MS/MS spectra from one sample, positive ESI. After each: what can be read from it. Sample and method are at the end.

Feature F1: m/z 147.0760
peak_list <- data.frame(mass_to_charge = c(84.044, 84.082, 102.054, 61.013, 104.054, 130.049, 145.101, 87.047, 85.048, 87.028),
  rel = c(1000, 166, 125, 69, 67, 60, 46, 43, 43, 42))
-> [M+H]+ of C5H10N2O3, probably Glutamine, NC(=O)CCC(N)C(=O)O. This scan alone may not settle the call. Elutes at 0.3 min.
Annotated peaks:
84.044 = C4H6NO+ (CH5NO2 lost)
102.054 = C4H8NO2+ (CH3NO lost)
130.049 = C5H8NO3+ (NH3 lost)
Candidates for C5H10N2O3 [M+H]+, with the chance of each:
79% Glutamine, NC(=O)CCC(N)C(=O)O
21% not listed

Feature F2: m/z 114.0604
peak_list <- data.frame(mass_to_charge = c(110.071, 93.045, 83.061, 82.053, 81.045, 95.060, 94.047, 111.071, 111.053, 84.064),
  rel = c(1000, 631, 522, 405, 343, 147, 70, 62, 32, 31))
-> Unknown. Elutes at 0.2 min.

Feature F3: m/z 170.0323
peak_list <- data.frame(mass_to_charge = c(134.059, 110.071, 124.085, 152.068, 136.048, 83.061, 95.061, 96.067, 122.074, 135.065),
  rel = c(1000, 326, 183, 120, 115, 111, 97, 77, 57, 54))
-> Best ion formula, uncertain: C4H9KN3O2+. Another ion of the same compound would help confirm this. Some main peaks are unassigned, so the spectrum may be mixed. Elutes at 0.3 min.

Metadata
Source given for the study: food metagenome
Mass spectrometer: maXis
Preparation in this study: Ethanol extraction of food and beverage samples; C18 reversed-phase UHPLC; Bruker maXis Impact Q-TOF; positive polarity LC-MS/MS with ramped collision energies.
Extract: ethanol
Method: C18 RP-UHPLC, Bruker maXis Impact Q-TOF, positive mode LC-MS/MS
Material: food and beverage
Project: Global Foodomics dataset 3500
